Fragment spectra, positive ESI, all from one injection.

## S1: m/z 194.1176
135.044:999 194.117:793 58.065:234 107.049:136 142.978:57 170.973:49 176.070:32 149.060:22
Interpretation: Likely formula C11H16NO2 ([M]+, ion C11H16NO2+). (p = 0.88). RT = 8.0 min.
Structure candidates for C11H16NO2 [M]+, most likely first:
(4-carboxyphenyl)methyl-trimethylazanium, C[N+](C)(C)Cc1ccc(C(=O)O)cc1 0.57
(3-carboxyphenyl)methyl-trimethylazanium, C[N+](C)(C)Cc1cccc(C(=O)O)c1 0.06
other 0.37
Fragment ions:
58.065: C3H8N+
107.049: C7H7O+ (C4H9NO lost)
135.044: C8H7O2+ (C3H9N lost)
194.117: precursor

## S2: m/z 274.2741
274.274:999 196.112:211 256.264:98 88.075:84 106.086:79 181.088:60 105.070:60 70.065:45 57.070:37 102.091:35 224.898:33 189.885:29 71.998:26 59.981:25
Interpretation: Ion formula C16H36NO2+; adduct and structure open. RT = 8.0 min

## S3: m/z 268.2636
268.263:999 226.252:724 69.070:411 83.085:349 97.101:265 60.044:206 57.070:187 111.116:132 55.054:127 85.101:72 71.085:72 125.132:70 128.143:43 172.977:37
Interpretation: Likely formula C17H33NO ([M+H]+, ion C17H34NO+). (p = 0.77). RT = 8.0 min.
Structure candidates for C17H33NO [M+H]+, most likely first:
N-[(E)-pentadec-2-enyl]acetamide, CCCCCCCCCCCCC=CCNC(C)=O 0.26
other 0.74
Fragment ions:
55.054: C4H7+
57.070: C4H9+
60.044: C2H6NO+
69.070: C5H9+
71.085: C5H11+
83.085: C6H11+
85.101: C6H13+
97.101: C7H13+
111.116: C8H15+
125.132: C9H17+
128.143: C8H18N+
226.252: C15H32N+ (C2H2O lost)
268.263: precursor

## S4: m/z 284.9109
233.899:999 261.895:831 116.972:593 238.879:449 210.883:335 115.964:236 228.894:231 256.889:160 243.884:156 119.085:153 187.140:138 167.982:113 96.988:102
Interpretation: Likely inorganic or metal-containing ion. (p = 0.80). RT = 8.1 min

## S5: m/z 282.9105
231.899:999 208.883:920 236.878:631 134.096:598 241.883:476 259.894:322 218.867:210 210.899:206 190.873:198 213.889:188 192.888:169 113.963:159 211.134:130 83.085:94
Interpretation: Likely inorganic or metal-containing ion. (p = 0.80). RT = 8.1 min

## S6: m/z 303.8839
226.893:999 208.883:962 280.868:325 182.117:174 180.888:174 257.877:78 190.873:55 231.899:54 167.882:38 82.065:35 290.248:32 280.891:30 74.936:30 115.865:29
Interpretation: Likely inorganic or metal-containing ion. (p = 0.80). RT = 8.1 min

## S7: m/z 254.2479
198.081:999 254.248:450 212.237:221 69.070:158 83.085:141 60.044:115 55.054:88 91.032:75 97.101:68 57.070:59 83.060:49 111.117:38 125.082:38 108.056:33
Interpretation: Ion formula C16H32NO+; adduct and structure open. RT = 8.1 min

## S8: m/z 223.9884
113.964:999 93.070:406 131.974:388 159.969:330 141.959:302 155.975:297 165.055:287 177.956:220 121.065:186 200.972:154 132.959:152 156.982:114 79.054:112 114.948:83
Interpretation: Likely inorganic or metal-containing ion. (p = 0.80). RT = 8.1 min

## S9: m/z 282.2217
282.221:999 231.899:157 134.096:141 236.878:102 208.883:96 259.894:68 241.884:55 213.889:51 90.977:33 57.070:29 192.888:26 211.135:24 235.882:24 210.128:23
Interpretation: Best ion formula, uncertain: C20H28N+. The call may need more than this one scan. RT = 8.1 min

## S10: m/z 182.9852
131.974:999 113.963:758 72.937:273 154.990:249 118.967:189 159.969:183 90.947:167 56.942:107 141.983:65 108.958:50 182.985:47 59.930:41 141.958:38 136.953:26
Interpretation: Likely inorganic or metal-containing ion. (p = 0.80). RT = 8.1 min

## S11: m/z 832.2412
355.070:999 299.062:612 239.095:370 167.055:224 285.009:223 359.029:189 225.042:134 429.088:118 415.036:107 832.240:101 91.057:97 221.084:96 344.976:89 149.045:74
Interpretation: Likely siloxane background ion. (p = 0.95). RT = 8.1 min

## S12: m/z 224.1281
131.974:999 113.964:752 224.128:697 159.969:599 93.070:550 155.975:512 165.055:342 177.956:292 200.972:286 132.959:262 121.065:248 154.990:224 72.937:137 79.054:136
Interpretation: Best ion formula, uncertain: C12H18NO3+. This scan alone may not settle the call. Much of the strong signal is not assigned to this ion. RT = 8.1 min

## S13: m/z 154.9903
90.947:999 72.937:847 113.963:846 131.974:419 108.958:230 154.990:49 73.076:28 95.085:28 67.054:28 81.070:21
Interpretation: Likely inorganic or metal-containing ion. (p = 0.80). RT = 8.1 min

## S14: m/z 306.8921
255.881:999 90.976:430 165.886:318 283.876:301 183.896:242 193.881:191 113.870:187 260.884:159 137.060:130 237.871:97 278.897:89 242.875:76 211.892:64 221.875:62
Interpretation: Likely inorganic or metal-containing ion. (p = 0.80). RT = 8.1 min

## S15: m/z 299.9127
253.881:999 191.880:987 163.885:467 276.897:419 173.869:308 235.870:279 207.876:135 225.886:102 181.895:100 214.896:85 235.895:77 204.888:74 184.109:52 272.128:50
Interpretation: Likely inorganic or metal-containing ion. (p = 0.80). RT = 8.1 min

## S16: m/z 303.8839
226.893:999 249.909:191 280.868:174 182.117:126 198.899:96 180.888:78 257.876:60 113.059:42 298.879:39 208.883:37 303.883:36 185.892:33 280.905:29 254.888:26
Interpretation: Likely inorganic or metal-containing ion. (p = 0.80). RT = 8.2 min

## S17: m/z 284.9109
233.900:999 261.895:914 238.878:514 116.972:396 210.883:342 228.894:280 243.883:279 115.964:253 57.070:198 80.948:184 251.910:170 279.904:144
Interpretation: Likely inorganic or metal-containing ion. (p = 0.80). RT = 8.2 min

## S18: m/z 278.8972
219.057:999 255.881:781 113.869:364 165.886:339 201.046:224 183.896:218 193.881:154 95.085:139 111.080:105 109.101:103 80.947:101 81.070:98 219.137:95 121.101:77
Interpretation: Likely inorganic or metal-containing ion. This scan alone may not settle the call. (p = 0.78). RT = 8.2 min

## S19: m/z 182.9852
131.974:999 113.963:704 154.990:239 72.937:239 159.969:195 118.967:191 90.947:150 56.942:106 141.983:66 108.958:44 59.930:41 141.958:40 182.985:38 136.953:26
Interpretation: Likely inorganic or metal-containing ion. (p = 0.80). RT = 8.2 min

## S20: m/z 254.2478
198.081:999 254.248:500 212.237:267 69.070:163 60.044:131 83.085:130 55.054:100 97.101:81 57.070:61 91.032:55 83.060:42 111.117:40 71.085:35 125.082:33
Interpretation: Ion formula C16H32NO+; adduct and structure open. RT = 8.2 min

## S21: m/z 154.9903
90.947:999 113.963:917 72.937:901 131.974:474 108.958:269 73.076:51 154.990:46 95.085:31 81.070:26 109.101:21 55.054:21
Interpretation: Likely inorganic or metal-containing ion. (p = 0.80). RT = 8.2 min

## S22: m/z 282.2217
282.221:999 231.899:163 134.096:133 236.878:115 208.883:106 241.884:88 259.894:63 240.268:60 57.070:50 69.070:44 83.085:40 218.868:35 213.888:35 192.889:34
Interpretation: Best ion formula, uncertain: C20H28N+. The call may need more than this one scan. RT = 8.2 min

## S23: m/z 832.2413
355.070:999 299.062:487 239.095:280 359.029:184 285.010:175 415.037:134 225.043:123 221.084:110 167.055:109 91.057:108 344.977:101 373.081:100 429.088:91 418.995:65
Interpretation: Likely siloxane background ion. (p = 0.95). RT = 8.2 min

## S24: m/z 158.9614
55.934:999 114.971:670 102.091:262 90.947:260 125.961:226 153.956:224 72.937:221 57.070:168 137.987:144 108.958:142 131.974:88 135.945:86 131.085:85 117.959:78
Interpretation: Likely inorganic or metal-containing ion. (p = 0.80). RT = 8.2 min

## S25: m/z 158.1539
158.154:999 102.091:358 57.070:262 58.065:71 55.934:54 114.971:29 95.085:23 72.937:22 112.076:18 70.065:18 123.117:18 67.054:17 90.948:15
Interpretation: Likely formula C9H19NO ([M+H]+, ion C9H20NO+). (p = 0.82). RT = 8.2 min.
Fragment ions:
57.070: C4H9+
58.065: C3H8N+
67.054: C5H7+ (C4H13NO lost)
70.065: C4H8N+ (C5H12O lost)
95.085: C7H11+ (C2H9NO lost)
102.091: C5H12NO+ (C4H8 lost)
123.117: C9H15+ (H2O + NH3 lost)
158.154: precursor

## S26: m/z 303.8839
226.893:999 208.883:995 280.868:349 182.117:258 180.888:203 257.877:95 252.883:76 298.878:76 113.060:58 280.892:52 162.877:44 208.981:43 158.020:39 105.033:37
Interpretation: Likely inorganic or metal-containing ion. (p = 0.80). RT = 8.3 min

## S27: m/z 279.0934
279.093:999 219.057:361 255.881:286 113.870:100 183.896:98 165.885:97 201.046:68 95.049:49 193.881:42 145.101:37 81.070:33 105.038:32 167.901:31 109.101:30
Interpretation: Best ion formula, uncertain: C18H16OP+. The call may need more than this one scan. RT = 8.3 min

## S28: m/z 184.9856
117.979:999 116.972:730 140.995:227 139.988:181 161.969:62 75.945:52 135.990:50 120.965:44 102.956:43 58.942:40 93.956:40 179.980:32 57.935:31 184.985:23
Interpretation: Likely inorganic or metal-containing ion. (p = 0.80). RT = 8.3 min

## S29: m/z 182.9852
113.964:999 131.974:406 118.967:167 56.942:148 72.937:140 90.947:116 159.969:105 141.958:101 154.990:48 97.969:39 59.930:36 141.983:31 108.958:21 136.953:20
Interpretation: Likely inorganic or metal-containing ion. (p = 0.80). RT = 8.3 min

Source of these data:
MS platform: Orbitrap Fusion Lumos
Study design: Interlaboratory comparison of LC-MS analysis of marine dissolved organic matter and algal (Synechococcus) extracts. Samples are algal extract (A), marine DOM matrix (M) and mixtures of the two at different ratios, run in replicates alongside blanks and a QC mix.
Sample: run type: blank; method: positive mode, MS2, Orbitrap Fusion Lumos
Data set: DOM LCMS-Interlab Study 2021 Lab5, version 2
